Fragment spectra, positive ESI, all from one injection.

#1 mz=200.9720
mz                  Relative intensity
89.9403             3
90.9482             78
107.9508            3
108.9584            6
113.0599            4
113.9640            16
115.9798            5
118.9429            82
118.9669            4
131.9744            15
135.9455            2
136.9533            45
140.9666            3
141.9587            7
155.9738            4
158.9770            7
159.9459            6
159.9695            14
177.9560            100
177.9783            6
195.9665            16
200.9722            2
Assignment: Likely inorganic or metal-containing ion. Estimated probability 0.80. Retention time: 0.3 min.

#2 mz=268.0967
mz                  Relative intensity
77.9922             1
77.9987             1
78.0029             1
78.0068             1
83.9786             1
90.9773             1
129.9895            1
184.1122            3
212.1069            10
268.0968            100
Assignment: Best ion formula, uncertain: C16H14NO3+. Class: Coumarins and derivatives. A better scan would help confirm this. Estimated probability 0.82. Retention time: 7.6 min.
Peak formulas, by exact mass: 184.1122 C13H14N+ loss of C3O3 | 212.1069 C14H14NO+ loss of C2O2 | 268.0968 precursor
Ranked candidates for C16H15NO4 [M+H-H2O]+: Coumarin 343, O=C(O)c1cc2cc3c4c(c2oc1=O)CCCN4CCC3: 30% | something else: 70%

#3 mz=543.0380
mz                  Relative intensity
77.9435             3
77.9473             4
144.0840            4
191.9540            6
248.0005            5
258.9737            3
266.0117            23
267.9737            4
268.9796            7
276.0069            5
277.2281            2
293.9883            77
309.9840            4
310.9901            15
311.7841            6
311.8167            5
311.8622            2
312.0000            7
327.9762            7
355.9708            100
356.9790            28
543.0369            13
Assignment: Likely inorganic or metal-containing ion. Estimated probability 0.80. Retention time: 7.1 min.

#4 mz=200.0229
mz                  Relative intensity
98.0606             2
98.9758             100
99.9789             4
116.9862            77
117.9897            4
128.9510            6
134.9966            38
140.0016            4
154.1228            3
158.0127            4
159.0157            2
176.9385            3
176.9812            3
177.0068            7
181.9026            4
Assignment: Likely inorganic or metal-containing ion. Estimated probability 0.80. Retention time: 0.4 min.

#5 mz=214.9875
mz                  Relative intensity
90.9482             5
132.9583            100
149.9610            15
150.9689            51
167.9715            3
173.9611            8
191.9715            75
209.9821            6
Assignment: Likely inorganic or metal-containing ion. Estimated probability 0.80. Retention time: 0.2 min.

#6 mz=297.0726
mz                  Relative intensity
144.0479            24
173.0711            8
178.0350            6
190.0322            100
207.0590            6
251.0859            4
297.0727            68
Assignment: [M+H]+ of C13H16N2O2S2, probably OCC1CSC(C2CSC(c3ccccc3O)=N2)N1. Class: Phenols. Estimated probability 0.78. Retention time: 5.7 min.
Peak formulas, by exact mass: 144.0479 C6H10NOS+ | 173.0711 C10H9N2O+ | 178.0350 C6H12NOS2+ | 190.0322 C10H8NOS+ | 207.0590 C10H11N2OS+ loss of C3H6OS | 297.0727 precursor
Ranked candidates for C13H16N2O2S2 [M+H]+: OCC1CSC(C2CSC(c3ccccc3O)=N2)N1: 78% | something else: 22%

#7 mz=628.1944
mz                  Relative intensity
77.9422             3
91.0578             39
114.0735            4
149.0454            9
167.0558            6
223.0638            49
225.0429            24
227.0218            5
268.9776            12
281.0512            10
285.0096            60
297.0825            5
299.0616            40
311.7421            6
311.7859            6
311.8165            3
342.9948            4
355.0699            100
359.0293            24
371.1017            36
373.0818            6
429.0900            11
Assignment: Likely siloxane background ion. Estimated probability 0.95. Retention time: 8.9 min.

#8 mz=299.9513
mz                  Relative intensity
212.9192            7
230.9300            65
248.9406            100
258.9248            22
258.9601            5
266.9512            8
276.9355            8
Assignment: Likely inorganic or metal-containing ion. Estimated probability 0.80. Retention time: 0.4 min.

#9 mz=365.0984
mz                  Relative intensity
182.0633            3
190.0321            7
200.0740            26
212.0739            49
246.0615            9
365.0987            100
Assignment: Best ion formula, uncertain: C17H21N2O3S2+. Estimated probability 0.80. Retention time: 7.3 min.
Peak formulas, by exact mass: 182.0633 C9H12NOS+ | 190.0321 C10H8NOS+ | 200.0740 C9H14NO2S+ | 212.0739 C10H14NO2S+ | 246.0615 C10H16NO2S2+ | 365.0987 precursor

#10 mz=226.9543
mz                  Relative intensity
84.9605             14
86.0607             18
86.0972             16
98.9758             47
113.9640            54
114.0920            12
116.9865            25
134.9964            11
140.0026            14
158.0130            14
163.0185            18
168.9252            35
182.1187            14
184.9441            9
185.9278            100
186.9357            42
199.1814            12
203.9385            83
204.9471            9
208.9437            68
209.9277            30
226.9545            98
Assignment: Likely inorganic or metal-containing ion. Estimated probability 0.80. Retention time: 0.3 min.

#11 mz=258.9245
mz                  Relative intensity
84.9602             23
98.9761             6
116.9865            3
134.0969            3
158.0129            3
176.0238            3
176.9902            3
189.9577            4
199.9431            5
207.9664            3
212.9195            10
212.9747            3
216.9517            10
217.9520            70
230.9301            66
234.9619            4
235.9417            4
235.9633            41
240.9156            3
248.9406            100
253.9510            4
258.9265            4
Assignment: Likely inorganic or metal-containing ion. Estimated probability 0.80. Retention time: 0.4 min.

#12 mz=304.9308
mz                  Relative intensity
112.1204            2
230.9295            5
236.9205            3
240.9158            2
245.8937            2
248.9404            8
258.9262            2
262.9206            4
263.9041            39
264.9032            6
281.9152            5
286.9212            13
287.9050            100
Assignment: Likely inorganic or metal-containing ion. Estimated probability 0.80. Retention time: 0.4 min.

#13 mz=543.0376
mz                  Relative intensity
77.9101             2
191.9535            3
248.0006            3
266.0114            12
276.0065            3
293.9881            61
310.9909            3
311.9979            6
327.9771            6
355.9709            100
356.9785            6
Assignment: Likely inorganic or metal-containing ion. Estimated probability 0.80. Retention time: 5.6 min.

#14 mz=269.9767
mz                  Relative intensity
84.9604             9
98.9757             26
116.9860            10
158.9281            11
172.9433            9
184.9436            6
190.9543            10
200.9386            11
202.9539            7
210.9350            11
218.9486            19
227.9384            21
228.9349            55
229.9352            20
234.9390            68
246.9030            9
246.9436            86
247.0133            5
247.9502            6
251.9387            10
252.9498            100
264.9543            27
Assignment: Likely inorganic or metal-containing ion. Estimated probability 0.65. Retention time: 0.4 min.

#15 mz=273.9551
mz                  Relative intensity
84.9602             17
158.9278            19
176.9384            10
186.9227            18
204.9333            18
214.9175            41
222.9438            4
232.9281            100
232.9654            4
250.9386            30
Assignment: Likely inorganic or metal-containing ion. Estimated probability 0.80. Retention time: 0.4 min.

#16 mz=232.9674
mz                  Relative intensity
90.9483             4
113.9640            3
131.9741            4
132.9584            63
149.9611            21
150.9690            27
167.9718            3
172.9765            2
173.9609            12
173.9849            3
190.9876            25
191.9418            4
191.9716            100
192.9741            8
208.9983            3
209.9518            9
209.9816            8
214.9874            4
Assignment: Likely inorganic or metal-containing ion. Estimated probability 0.80. Retention time: 0.3 min.

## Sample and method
Instrument: Q Exactive
Sample: material: siderophore standard mix (apo form); method: native metabolomics; run type: standard
Dataset: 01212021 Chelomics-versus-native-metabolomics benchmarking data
Tags: siderophore, benchmarking, metal-binding, domoic acid
MassIVE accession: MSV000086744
